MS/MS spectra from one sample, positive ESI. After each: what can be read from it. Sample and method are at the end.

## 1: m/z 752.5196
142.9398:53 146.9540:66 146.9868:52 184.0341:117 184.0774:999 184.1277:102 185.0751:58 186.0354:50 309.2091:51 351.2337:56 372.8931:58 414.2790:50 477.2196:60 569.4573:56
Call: Ion formula probably C42H75NO8P+. Retention time: 575 s.

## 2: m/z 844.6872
214.1801:41[C12H24NO2+] 263.9419:40 264.2659:106 265.2483:42 265.2784:48 282.2075:54[C16H28NO3+] 282.2442:127[C17H32NO2+] 282.2791:999[C18H36NO+] 283.2754:160 300.2960:296 301.2854:81 314.1739:45[C19H24NO3+] 318.3002:89[C18H40NO3+] 382.3694:49[C24H48NO2+] 392.3759:40 424.3745:94 425.3616:40[C26H49O4+] 505.1940:42 628.6000:94 646.5287:43[C36H72NO8+] 646.5792:67 646.6216:107 647.6276:83 664.6263:805[C42H82NO4+] 665.5251:59 665.5530:64[C37H77O9+] 665.6232:395[C46H81O2+] 665.6940:71 666.5196:45[C35H72NO10+] 666.6393:176[C42H84NO4+] 682.5454:95[C36H76NO10+] 682.6376:482[C42H84NO5+] 682.7227:41 683.5783:80[C41H79O7+] 683.6445:236 684.6386:77
Call: Likely formula C48H93NO10 ([M+H]+, ion C48H94NO10+). Estimated probability 0.84. Retention time: 598 s.

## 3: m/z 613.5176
81.0701:323[C6H9+] 83.0871:104 93.0687:94[C7H9+] 95.0856:999[C7H11+] 96.0871:137 107.0864:176[C8H11+] 109.1000:497[C8H13+] 121.0992:295 123.1146:269 131.0816:195 133.0999:206[C10H13+] 135.1108:154 137.1326:161[C10H17+] 145.1031:154 147.1128:102 149.0936:100 149.1304:327 151.1057:95 151.1492:91[C11H19+] 157.0974:97 159.1200:131 163.1107:108[C11H15O+] 163.1468:135[C12H19+] 165.1612:270 173.1267:268 181.1229:125[C11H17O2+] 187.1520:160 191.1445:124 195.1369:196[C12H19O2+] 205.1584:96[C14H21O+] 209.1574:166 223.1686:246[C14H23O2+] 237.1845:143[C15H25O2+] 289.2546:136 307.2611:594[C20H35O2+] 308.2565:139
Call: Ion formula probably C40H69O4+. Another ion of the same compound would help confirm this. Estimated probability 0.55. Retention time: 511 s.

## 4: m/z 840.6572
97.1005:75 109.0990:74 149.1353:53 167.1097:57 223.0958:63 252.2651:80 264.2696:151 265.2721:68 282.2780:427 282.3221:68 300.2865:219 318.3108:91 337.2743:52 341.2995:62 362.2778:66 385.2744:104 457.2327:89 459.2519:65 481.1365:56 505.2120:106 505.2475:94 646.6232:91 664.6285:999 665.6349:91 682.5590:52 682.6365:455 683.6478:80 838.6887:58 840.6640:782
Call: Neutral losses: C6H8O6 to 664.6285. Low-mass fragments fit 97.1005 C7H13+. Formula: undetermined. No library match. Retention time: 613 s.

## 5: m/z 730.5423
184.0737:999 185.0815:61[C9H13O4+] 252.2672:70[C17H34N+] 264.2665:126[C18H34N+] 265.2556:55 282.2759:244 300.2926:90 536.5067:50 554.5142:246[C34H68NO4+] 572.5159:102[C34H71NO3P+]
Call: Likely formula C40H76NO8P ([M+H]+, ion C40H77NO8P+). Likely class: Glycerophospholipids. This scan alone may not settle the call. Estimated probability 0.92. Retention time: 587 s.

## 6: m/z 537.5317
252.2694:41[C17H34N+] 264.2671:89[C18H34N+] 281.2921:102 282.2788:999[C18H36NO+] 283.2805:280 299.3060:102[C18H39N2O+] 300.3094:53
Call: Tentatively N-[2-(hexadecanoylamino)ethyl]hexadecanamide, CCCCCCCCCCCCCCCC(=O)NCCNC(=O)CCCCCCCCCCCCCCC or a related isomer (C34H68N2O2, [M+H]+). Likely class: Fatty Acyls. Estimated probability 0.67. Retention time: 618 s.
Chance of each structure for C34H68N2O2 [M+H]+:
  N-[2-(hexadecanoylamino)ethyl]hexadecanamide, CCCCCCCCCCCCCCCC(=O)NCCNC(=O)CCCCCCCCCCCCCCC (67%)
  not listed (33%)

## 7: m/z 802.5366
86.0850:55 117.0753:54 146.9857:210 184.0735:999 185.0737:76 282.2881:51 296.9677:56 311.2628:93 386.2778:61 405.2927:55 419.2727:285 420.2955:77 496.4614:57 497.2227:84 497.2675:95[C26H42O7P+] 597.4603:66[C35H66O5P+] 619.4297:102[C33H64O8P+] 619.4667:189 642.6047:52 743.4762:141 744.4758:151[C43H69O8P+•] 798.5276:52 802.5369:129[precursor]
Call: Likely formula C46H76NO8P ([M+H]+, ion C46H77NO8P+). Likely class: Glycerophospholipids. Estimated probability 0.88. Retention time: 510 s.

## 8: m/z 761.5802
104.1023:50 133.1046:50 164.0135:78 184.0716:999 185.0759:53 282.2804:52[C18H36NO+] 283.2757:41[C17H35N2O+] 341.1311:42 619.3712:40 621.4858:49[C34H70O7P+] 623.4921:50 625.5220:45 757.5569:123 758.4825:45 758.5605:116
Call: Ion formula probably C41H82N2O8P+. Retention time: 596 s.

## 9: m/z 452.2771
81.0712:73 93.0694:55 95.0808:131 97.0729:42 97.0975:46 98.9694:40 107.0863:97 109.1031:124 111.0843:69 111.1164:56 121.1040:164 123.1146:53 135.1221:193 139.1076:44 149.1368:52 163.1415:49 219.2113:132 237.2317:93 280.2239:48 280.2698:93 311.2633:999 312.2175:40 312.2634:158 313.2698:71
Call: Ion formula probably C21H43NO7P+. Some main peaks are unassigned, so the spectrum may be mixed. Retention time: 797 s.

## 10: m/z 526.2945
81.0708:130[C6H9+] 91.0553:135[C7H7+] 93.0705:144[C7H9+] 95.0857:298[C7H11+] 98.9845:91[H4O4P+] 105.0703:277[C8H9+] 106.0489:73[C3H8NO3+] 107.0871:214 119.0856:120[C9H11+] 121.1021:172[C9H13+] 129.0553:173[C6H9O3+] 131.0867:291 132.0909:82 133.1040:162 135.1169:115[C10H15+] 143.0855:86[C11H11+] 145.1040:215 147.1218:83 157.1005:93[C12H13+] 159.1091:90 161.1285:98 173.1247:81 175.1490:103[C13H19+] 184.0587:67 184.0751:70 185.1343:157 187.1394:73 194.9969:76 341.3188:81[C25H41+] 354.2742:98 361.2681:135 365.0988:82 385.2730:999[C25H37O3+] 386.2692:207 387.2423:68 387.2928:91
Call: Ion formula probably C27H45NO7P+. Likely class: Glycerophospholipids. Estimated probability 0.84. Retention time: 794 s.

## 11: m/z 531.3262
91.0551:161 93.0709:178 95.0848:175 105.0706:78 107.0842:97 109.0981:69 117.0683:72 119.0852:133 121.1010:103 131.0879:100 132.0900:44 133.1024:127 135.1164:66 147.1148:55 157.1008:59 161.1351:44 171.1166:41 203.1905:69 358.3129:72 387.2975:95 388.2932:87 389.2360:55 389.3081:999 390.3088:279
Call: Low-mass fragments fit 157.1008 C12H13+, 135.1164 C10H15+, 121.1010 C9H13+, 119.0852 C9H11+, 105.0706 C8H9+, 93.0709 C7H9+, 91.0551 C7H7+. Possible markers: 91.0551 (benzyl or tropylium). Formula: undetermined. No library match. Retention time: 797 s.

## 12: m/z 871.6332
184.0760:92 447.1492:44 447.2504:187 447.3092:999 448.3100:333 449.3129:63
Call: Ion formula probably C50H88NaO10+. Retention time: 537 s.

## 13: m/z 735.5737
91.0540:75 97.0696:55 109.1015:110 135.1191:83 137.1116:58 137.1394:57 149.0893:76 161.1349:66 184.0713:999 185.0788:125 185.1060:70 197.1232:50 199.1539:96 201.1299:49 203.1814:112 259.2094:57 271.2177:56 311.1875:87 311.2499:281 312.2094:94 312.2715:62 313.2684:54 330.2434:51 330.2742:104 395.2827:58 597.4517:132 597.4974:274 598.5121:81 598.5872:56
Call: Low-mass fragments fit 109.1015 C8H13+, 91.0540 C7H7+. Formula: undetermined. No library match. Retention time: 574 s.

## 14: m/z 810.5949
123.0778:42 146.9799:63 184.0751:999 185.0825:104[C12H11NO+•] 204.0849:56[C8H14NO5+] 209.0111:47 303.9565:57 339.2867:74[C21H39O3+] 497.2776:40 498.3025:42 549.4890:106[C35H65O4+] 624.4993:52[C33H71NO7P+] 810.6011:54[precursor]
Call: Probably PC 38:4, C46H84NO8P, as [M+H]+. Estimated probability 0.76. Retention time: 516 s.

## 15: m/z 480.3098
81.0674:43 83.0837:55 95.0855:161[C7H11+] 97.0985:47 107.0844:83[C8H11+] 109.1049:98 111.1173:41[C8H15+] 121.1043:158 123.1195:66 135.1197:141 139.1161:66 149.1331:118[C11H17+] 153.1296:53 184.0741:89 247.2488:93 265.2485:62 308.2964:209[C20H38NO+] 309.2942:63 337.2752:94[C21H37O3+] 339.2881:999[C21H39O3+] 340.2925:225
Call: Ion formula C23H47NO7P+; adduct and structure open. Likely class: Glycerophospholipids. This scan alone may not settle the call. Estimated probability 0.97. Retention time: 799 s.

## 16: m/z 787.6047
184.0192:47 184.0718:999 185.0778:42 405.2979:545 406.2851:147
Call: Ion formula C44H85NO8P+; adduct and structure open. Likely class: Glycerophospholipids. What was isolated is the M+1 isotope of that ion. Estimated probability 0.94. Retention time: 508 s.

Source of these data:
Source: Mus musculus
Acquired on: maXis
Run details: material: colon; treatment: vehicle gavage; extract: methanol-water (7:3); background: antibiotic treated (ampicillin, vancomycin, neomycin, metronidazole); health: healthy; method: C18 reverse phase, ESI positive, maXis Impact HD
Title: Antibiotic Mice All Tissue
Accession: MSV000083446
